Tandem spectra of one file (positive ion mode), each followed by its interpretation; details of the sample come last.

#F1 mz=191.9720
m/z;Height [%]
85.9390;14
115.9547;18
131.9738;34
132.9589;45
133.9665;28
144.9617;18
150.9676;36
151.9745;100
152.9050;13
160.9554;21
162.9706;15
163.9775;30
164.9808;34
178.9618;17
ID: Precursor loses CO to 163.9775. No formula scored well. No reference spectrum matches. Retention time: 10.5 min.

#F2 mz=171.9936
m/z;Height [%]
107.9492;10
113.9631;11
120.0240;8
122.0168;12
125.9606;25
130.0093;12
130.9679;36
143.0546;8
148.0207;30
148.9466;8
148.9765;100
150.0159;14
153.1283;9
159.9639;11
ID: Reads as inorganic or metal-containing ion. A better scan would help confirm this. Retention time: 10.5 min.

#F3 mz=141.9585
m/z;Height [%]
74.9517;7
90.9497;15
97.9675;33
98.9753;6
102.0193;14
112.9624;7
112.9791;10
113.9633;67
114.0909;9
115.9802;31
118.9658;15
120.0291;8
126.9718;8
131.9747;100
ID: Reads as inorganic or metal-containing ion. Retention time: 10.5 min.

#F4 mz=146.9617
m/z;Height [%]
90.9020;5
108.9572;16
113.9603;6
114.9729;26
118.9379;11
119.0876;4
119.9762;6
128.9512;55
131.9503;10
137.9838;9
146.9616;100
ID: Reads as inorganic or metal-containing ion. Retention time: 10.5 min.

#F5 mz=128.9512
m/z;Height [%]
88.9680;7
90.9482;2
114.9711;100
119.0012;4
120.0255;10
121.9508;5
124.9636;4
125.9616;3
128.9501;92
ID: Reads as inorganic or metal-containing ion. Retention time: 10.6 min.

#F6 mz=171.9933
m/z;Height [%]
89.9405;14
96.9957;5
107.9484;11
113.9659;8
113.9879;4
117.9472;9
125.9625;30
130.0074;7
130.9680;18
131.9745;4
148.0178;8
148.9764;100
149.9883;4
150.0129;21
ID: Reads as inorganic or metal-containing ion. Retention time: 10.5 min.

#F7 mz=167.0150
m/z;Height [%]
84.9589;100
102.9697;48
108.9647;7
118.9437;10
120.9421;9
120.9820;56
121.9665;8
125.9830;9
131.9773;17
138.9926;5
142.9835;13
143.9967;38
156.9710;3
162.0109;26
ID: Probably not a sample metabolite as such: manganese adduct ion, MnC6H10NO+. Retention time: 10.6 min.

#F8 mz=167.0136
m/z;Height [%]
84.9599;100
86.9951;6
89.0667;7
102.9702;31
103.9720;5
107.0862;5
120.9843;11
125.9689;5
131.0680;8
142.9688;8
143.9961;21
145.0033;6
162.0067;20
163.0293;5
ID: Reads as inorganic or metal-containing ion. Retention time: 10.6 min.

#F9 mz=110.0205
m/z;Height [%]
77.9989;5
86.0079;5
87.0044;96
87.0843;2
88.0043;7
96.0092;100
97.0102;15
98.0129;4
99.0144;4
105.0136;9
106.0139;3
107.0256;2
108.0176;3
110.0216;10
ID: Probably not a sample metabolite as such: magnesium adduct ion, MgC2H4N3O+. A better scan would help confirm this. Retention time: 10.5 min.

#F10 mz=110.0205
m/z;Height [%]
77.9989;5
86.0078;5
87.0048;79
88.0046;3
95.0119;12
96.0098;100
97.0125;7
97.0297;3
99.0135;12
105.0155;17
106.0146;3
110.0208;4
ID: Probably not a sample metabolite as such: magnesium adduct ion, MgC2H4N3O+. A better scan would help confirm this. Retention time: 10.6 min.

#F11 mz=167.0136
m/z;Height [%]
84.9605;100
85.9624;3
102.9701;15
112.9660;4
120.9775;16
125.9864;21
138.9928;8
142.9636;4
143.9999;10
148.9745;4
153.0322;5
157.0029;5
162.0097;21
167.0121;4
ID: Probably not a sample metabolite as such: manganese adduct ion, MnC6H10NO+. Retention time: 10.6 min.

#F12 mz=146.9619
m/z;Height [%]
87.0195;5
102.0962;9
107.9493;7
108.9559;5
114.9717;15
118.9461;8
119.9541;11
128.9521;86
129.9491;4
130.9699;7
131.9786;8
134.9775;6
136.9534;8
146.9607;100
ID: Reads as inorganic or metal-containing ion. Retention time: 10.6 min.

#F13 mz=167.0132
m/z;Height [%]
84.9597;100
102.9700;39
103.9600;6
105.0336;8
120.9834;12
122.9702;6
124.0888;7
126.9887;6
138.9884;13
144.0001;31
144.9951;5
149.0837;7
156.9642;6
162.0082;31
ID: Reads as inorganic or metal-containing ion. A better scan would help confirm this. Retention time: 10.5 min.

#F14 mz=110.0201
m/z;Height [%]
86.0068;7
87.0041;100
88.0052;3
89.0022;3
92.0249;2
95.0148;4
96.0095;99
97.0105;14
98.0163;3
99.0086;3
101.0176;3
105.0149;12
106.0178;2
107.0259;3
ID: Probably not a sample metabolite as such: magnesium adduct ion, MgC2H4N3O+. A better scan would help confirm this. Retention time: 10.6 min.

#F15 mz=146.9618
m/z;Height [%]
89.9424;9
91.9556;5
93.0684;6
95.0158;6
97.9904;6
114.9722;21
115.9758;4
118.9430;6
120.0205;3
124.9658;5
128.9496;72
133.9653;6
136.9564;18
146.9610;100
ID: Reads as inorganic or metal-containing ion. Retention time: 10.6 min.

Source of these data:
Instrument: maXis
Method: RP C18 LC-MS/MS positive, maXis qTOF
Run type: blank
Project: AMG 500 antibiotics 09222016
